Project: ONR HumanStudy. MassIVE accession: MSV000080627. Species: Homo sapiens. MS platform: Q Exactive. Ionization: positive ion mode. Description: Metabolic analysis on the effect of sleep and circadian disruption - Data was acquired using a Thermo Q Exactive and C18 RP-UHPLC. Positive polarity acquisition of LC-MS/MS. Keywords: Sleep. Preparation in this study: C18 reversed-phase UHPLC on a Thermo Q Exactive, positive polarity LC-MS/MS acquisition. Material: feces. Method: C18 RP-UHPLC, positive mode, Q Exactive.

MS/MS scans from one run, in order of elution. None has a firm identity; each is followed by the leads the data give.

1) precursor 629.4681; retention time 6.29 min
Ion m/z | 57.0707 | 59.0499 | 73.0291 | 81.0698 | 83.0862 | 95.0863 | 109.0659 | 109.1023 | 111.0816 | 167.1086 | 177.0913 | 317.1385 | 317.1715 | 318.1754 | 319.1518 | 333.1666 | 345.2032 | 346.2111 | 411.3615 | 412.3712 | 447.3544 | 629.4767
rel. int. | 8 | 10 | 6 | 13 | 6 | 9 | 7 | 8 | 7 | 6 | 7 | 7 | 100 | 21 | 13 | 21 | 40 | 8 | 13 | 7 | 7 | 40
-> Fragments with one fitting formula: 111.0816 C7H11O+, 109.1023 C8H13+, 109.0659 C7H9O+, 95.0863 C7H11+, 83.0862 C6H11+, 81.0698 C6H9+, 73.0291 C3H5O2+, 59.0499 C3H7O+, 57.0707 C4H9+. Formula: undetermined. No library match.

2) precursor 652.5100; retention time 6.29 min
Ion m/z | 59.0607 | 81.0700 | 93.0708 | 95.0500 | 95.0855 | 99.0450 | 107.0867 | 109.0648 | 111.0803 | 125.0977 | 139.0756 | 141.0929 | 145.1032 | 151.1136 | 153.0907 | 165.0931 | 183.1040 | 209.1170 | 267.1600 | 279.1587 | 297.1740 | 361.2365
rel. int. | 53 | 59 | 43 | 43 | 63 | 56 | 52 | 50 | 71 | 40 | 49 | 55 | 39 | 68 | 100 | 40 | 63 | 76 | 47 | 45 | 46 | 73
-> Best ion formula, uncertain: C38H70NO7+.
Peak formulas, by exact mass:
  279.1587 C16H23O4+
  267.1600 C15H23O4+
  209.1170 C12H17O3+
  153.0907 C9H13O2+
  139.0756 C8H11O2+
  111.0803 C7H11O+
  109.0648 C7H9O+
  107.0867 C8H11+
  99.0450 C5H7O2+
  95.0855 C7H11+
  95.0500 C6H7O+
  93.0708 C7H9+
  81.0700 C6H9+

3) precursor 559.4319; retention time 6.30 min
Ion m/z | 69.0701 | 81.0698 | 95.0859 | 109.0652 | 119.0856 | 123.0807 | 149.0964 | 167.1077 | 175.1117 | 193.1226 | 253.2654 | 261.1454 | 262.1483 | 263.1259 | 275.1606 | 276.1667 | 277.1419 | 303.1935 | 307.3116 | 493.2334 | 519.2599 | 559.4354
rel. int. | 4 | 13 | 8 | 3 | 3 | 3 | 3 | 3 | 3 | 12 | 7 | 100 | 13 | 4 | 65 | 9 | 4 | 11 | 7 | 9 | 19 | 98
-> Fragments with one fitting formula: 95.0859 C7H11+, 81.0698 C6H9+. Tentative formulas, best first: C30H59N2O7+, score 0.09. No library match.

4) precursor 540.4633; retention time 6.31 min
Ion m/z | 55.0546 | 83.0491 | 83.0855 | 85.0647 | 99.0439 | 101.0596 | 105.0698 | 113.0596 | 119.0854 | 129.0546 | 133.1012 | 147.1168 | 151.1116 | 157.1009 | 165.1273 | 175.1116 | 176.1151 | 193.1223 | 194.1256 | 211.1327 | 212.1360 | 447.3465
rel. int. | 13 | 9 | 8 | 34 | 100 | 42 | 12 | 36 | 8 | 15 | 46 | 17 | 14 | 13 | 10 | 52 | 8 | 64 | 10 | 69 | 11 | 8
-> Best ion formula, uncertain: C32H62NO5+.
Peak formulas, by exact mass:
  211.1327 C12H19O3+
  193.1223 C12H17O2+
  175.1116 C12H15O+
  165.1273 C11H17O+
  157.1009 C12H13+
  151.1116 C10H15O+
  147.1168 C11H15+
  133.1012 C10H13+
  129.0546 C6H9O3+
  119.0854 C9H11+
  113.0596 C6H9O2+
  105.0698 C8H9+
  101.0596 C5H9O2+
  99.0439 C5H7O2+
  85.0647 C5H9O+
  83.0855 C6H11+
  83.0491 C5H7O+
  55.0546 C4H7+

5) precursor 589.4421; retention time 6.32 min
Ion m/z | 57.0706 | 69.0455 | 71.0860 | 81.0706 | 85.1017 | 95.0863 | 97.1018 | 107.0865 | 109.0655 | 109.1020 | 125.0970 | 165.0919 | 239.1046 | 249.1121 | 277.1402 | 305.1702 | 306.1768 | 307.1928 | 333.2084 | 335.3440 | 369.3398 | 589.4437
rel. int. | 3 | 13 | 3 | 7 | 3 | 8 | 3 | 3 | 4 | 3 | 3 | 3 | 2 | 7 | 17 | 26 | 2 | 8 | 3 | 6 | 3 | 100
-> Fragments with one fitting formula: 109.1020 C8H13+, 109.0655 C7H9O+, 107.0865 C8H11+, 97.1018 C7H13+, 95.0863 C7H11+, 85.1017 C6H13+, 81.0706 C6H9+, 71.0860 C5H11+, 69.0455 C3H5N2+, 57.0706 C4H9+. Tentative formulas, best first: C31H61N2O8+, score 0.18. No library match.

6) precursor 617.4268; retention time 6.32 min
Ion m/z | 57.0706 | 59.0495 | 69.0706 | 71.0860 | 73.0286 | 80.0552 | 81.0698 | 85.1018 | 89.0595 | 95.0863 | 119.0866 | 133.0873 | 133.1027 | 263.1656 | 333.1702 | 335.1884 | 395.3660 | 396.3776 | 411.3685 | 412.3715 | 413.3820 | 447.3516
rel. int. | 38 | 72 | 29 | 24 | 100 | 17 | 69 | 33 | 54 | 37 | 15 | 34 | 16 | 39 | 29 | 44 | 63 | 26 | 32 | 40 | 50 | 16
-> Fragments with one fitting formula: 119.0866 C9H11+, 95.0863 C7H11+, 89.0595 C4H9O2+, 85.1018 C6H13+, 81.0698 C6H9+, 73.0286 C3H5O2+, 71.0860 C5H11+, 69.0706 C5H9+, 59.0495 C3H7O+, 57.0706 C4H9+. Formula: undetermined. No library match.

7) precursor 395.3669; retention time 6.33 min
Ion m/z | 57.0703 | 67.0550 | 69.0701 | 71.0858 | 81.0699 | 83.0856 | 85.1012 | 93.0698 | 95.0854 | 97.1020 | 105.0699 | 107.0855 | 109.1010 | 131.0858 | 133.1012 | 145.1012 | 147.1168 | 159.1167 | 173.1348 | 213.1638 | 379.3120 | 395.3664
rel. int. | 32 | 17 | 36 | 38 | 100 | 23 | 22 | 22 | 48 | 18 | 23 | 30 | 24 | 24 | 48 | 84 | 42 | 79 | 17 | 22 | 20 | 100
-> C29H47+; most likely C29H50O2 as [M+H-2H2O]+. No structure assigned. Likely class: Steroids and steroid derivatives.
Peak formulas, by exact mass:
  395.3664 precursor
  213.1638 C16H21+
  159.1167 C12H15+
  147.1168 C11H15+
  145.1012 C11H13+
  133.1012 C10H13+
  131.0858 C10H11+
  109.1010 C8H13+
  107.0855 C8H11+
  105.0699 C8H9+
  97.1020 C7H13+
  95.0854 C7H11+
  93.0698 C7H9+
  85.1012 C6H13+
  83.0856 C6H11+
  81.0699 C6H9+
  71.0858 C5H11+
  69.0701 C5H9+
  67.0550 C5H7+
  57.0703 C4H9+

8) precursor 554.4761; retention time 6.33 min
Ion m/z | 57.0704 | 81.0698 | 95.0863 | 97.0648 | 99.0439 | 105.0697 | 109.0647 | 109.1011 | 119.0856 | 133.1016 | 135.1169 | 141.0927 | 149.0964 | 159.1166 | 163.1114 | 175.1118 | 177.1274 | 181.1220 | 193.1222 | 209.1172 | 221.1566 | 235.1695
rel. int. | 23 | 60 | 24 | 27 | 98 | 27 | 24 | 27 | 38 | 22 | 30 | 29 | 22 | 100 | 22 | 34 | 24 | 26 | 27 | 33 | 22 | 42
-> Fragments with one fitting formula: 159.1166 C12H15+, 135.1169 C10H15+, 133.1016 C10H13+, 119.0856 C9H11+, 109.1011 C8H13+, 105.0697 C8H9+, 95.0863 C7H11+, 81.0698 C6H9+, 57.0704 C4H9+. Formula: undetermined. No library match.

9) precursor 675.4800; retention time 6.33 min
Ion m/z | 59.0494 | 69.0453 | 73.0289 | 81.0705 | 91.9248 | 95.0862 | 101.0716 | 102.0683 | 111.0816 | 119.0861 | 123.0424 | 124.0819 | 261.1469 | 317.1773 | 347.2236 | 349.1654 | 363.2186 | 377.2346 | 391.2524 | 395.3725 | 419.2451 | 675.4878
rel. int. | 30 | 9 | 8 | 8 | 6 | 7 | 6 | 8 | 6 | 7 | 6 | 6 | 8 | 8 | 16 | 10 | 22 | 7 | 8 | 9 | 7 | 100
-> Fragments with one fitting formula: 119.0861 C9H11+, 111.0816 C7H11O+, 101.0716 C4H9N2O+, 95.0862 C7H11+, 81.0705 C6H9+, 73.0289 C3H5O2+, 69.0453 C3H5N2+, 59.0494 C3H7O+. Formula: undetermined. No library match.

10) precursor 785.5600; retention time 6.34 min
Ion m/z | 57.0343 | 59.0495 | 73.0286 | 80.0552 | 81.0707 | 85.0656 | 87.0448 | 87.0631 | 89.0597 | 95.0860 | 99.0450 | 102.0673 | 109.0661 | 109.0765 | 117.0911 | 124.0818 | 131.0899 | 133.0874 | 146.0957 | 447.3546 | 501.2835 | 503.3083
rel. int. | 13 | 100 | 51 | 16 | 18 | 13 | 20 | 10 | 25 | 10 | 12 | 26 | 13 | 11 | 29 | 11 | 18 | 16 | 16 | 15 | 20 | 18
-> Fragments with one fitting formula: 109.0765 C6H9N2+, 99.0450 C5H7O2+, 95.0860 C7H11+, 89.0597 C4H9O2+, 87.0448 C4H7O2+, 85.0656 C5H9O+, 81.0707 C6H9+, 73.0286 C3H5O2+, 59.0495 C3H7O+, 57.0343 C3H5O+. Formula: undetermined. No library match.

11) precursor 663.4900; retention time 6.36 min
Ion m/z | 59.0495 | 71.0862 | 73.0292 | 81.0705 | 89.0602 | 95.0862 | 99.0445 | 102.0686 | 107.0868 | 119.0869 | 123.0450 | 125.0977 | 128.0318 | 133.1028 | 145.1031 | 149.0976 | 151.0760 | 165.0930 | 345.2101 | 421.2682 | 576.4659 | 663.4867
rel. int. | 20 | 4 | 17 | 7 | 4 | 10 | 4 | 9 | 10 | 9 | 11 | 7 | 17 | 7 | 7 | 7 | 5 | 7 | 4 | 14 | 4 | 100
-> Fragments with one fitting formula: 123.0450 C7H7O2+, 107.0868 C8H11+, 95.0862 C7H11+, 89.0602 C4H9O2+, 81.0705 C6H9+, 73.0292 C3H5O2+, 71.0862 C5H11+, 59.0495 C3H7O+. Formula: undetermined. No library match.

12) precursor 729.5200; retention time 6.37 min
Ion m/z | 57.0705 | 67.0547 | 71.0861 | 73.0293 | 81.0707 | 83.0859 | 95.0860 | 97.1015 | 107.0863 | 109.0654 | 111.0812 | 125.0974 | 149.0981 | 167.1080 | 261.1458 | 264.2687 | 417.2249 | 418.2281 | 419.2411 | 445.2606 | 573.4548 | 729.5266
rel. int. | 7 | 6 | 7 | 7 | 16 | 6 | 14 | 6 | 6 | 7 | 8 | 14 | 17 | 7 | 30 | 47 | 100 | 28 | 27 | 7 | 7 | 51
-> Fragments with one fitting formula: 167.1080 C10H15O2+, 111.0812 C7H11O+, 107.0863 C8H11+, 97.1015 C7H13+, 95.0860 C7H11+, 83.0859 C6H11+, 81.0707 C6H9+, 73.0293 C3H5O2+, 71.0861 C5H11+, 67.0547 C5H7+, 57.0705 C4H9+. Formula: undetermined. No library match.

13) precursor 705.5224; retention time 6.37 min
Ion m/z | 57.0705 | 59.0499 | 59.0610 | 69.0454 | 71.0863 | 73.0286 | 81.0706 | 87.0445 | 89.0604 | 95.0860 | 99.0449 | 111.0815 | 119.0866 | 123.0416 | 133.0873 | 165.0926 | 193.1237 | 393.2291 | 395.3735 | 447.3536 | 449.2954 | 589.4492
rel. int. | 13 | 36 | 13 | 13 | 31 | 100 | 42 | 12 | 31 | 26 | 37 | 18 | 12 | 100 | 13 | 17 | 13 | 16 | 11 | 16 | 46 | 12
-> Fragments with one fitting formula: 119.0866 C9H11+, 111.0815 C7H11O+, 99.0449 C5H7O2+, 95.0860 C7H11+, 89.0604 C4H9O2+, 87.0445 C4H7O2+, 81.0706 C6H9+, 73.0286 C3H5O2+, 71.0863 C5H11+, 69.0454 C3H5N2+, 59.0610 C2H7N2+, 59.0499 C3H7O+, 57.0705 C4H9+. Formula: undetermined. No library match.

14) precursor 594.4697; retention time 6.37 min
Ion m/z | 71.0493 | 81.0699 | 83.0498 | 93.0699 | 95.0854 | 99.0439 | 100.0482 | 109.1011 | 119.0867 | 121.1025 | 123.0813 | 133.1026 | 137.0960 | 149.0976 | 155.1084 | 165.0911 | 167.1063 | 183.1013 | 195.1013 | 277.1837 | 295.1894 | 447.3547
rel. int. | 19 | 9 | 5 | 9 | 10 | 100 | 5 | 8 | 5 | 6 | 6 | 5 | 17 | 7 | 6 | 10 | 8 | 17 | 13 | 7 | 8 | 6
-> Fragments with one fitting formula: 119.0867 C9H11+, 109.1011 C8H13+, 95.0854 C7H11+, 93.0699 C7H9+, 81.0699 C6H9+. Tentative formulas, best first: C35H64NO6+, score 0.42. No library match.

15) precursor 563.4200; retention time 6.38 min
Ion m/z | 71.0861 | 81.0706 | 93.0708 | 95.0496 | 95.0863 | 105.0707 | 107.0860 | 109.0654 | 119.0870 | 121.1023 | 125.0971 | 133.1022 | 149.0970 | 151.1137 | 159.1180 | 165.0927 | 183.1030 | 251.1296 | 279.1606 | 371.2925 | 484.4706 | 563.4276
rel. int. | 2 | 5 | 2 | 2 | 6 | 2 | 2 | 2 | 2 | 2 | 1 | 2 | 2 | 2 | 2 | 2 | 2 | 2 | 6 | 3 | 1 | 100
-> Fragments with one fitting formula: 159.1180 C12H15+, 133.1022 C10H13+, 107.0860 C8H11+, 105.0707 C8H9+, 95.0863 C7H11+, 93.0708 C7H9+, 81.0706 C6H9+, 71.0861 C5H11+. Formula: undetermined. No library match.

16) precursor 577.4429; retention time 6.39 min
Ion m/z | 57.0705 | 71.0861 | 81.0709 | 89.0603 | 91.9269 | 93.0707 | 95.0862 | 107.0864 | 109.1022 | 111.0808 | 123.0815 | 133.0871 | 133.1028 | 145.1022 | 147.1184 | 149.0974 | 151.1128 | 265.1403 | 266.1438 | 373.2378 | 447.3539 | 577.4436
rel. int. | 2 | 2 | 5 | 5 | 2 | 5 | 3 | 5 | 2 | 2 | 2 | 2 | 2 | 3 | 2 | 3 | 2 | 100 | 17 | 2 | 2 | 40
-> Fragments with one fitting formula: 93.0707 C7H9+, 89.0603 C4H9O2+, 81.0709 C6H9+. Formula: undetermined. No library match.

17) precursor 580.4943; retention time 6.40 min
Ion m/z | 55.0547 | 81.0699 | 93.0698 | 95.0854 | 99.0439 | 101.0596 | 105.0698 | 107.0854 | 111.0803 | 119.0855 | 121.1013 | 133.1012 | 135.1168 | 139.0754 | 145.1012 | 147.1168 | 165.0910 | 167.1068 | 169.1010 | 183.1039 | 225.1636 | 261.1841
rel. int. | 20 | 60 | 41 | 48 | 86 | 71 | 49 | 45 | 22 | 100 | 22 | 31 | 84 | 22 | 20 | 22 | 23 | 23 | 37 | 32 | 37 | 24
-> Tentative formulas, best first: C35H66NO5+, score 0.55. The first would be C35H62O5 as [M+NH4]+. If C35H66NO5+: peaks explained: 261.1841 C17H25O2+, 225.1636 C17H21+, 169.1010 C13H13+, 167.1068 C10H15O2+, 165.0910 C10H13O2+, 147.1168 C11H15+, 145.1012 C11H13+, 139.0754 C8H11O2+, 135.1168 C10H15+, 133.1012 C10H13+, 119.0855 C9H11+, 111.0803 C7H11O+, 107.0854 C8H11+, 105.0698 C8H9+, 101.0596 C5H9O2+, 99.0439 C5H7O2+, 95.0854 C7H11+, 93.0698 C7H9+, 81.0699 C6H9+, 55.0547 C4H7+. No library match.

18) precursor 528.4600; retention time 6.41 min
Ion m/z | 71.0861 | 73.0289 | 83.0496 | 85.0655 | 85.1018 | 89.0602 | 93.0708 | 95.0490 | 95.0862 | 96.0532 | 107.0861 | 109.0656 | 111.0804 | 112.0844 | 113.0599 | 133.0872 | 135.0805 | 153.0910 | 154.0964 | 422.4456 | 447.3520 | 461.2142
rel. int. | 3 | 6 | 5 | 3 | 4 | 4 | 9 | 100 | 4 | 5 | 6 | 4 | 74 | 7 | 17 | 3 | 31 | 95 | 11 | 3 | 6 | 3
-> Tentative formulas, best first: C31H62NO5+, score 0.71. The first would be C31H58O5 as [M+NH4]+. If C31H62NO5+: fragments: 153.0910 C9H13O2+, 135.0805 C9H11O+, 113.0599 C6H9O2+, 111.0804 C7H11O+, 107.0861 C8H11+, 95.0490 C6H7O+, 93.0708 C7H9+, 83.0496 C5H7O+, 73.0289 C3H5O2+. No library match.

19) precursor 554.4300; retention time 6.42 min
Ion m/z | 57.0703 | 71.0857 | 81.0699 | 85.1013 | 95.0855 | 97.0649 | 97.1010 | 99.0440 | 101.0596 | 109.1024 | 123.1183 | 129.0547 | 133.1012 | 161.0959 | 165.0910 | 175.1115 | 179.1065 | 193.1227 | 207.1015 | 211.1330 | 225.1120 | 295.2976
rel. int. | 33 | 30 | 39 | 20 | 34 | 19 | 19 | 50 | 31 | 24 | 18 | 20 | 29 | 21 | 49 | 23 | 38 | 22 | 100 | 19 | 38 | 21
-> Fragments with one fitting formula: 133.1012 C10H13+, 109.1024 C8H13+, 97.1010 C7H13+, 95.0855 C7H11+, 85.1013 C6H13+, 81.0699 C6H9+, 71.0857 C5H11+, 57.0703 C4H9+. Tentative formulas, best first: C34H56N3O3+, score 0.08. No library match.

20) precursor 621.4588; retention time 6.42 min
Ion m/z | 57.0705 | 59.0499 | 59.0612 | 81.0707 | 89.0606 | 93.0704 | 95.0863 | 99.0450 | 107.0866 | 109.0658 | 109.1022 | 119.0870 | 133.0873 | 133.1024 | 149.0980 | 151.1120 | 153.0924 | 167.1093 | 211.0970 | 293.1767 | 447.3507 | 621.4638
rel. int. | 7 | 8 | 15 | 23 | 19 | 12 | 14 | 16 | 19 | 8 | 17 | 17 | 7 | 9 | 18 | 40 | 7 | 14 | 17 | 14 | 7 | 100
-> Fragments with one fitting formula: 133.1024 C10H13+, 109.1022 C8H13+, 109.0658 C7H9O+, 107.0866 C8H11+, 99.0450 C5H7O2+, 95.0863 C7H11+, 93.0704 C7H9+, 89.0606 C4H9O2+, 81.0707 C6H9+, 59.0612 C2H7N2+, 59.0499 C3H7O+, 57.0705 C4H9+. Formula: undetermined. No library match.

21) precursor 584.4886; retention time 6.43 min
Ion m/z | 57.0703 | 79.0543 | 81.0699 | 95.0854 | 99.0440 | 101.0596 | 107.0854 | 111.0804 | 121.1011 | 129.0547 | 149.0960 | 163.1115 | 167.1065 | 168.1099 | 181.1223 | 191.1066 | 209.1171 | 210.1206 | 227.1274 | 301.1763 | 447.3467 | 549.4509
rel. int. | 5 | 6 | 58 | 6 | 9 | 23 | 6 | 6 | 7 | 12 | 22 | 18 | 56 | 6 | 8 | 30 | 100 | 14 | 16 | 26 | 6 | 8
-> Fragments with one fitting formula: 107.0854 C8H11+, 95.0854 C7H11+, 81.0699 C6H9+, 79.0543 C6H7+, 57.0703 C4H9+. Formula: undetermined. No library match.

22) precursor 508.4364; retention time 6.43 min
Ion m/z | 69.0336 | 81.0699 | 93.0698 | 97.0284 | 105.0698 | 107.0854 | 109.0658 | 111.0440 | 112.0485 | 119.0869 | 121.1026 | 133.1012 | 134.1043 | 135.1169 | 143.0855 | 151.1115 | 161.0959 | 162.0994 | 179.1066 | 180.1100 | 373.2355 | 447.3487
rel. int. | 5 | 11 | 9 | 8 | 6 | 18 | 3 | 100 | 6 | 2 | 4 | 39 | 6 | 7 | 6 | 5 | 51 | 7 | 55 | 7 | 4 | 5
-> C31H58NO4+; most likely C31H54O4 as [M+NH4]+. No structure assigned.
Peak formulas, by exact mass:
  179.1066 C11H15O2+
  161.0959 C11H13O+
  151.1115 C10H15O+
  143.0855 C11H11+
  135.1169 C10H15+
  133.1012 C10H13+
  111.0440 C6H7O2+
  107.0854 C8H11+
  105.0698 C8H9+
  97.0284 C5H5O2+
  93.0698 C7H9+
  81.0699 C6H9+
  69.0336 C4H5O+
